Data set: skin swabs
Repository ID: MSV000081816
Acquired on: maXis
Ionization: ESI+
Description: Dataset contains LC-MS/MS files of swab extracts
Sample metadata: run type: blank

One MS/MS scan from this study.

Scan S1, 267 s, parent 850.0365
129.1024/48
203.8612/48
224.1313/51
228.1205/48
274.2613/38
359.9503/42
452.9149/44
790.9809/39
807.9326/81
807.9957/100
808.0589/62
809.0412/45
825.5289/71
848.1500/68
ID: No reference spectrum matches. No formula scored well. Mass differences fit C3H6 to 807.9957.
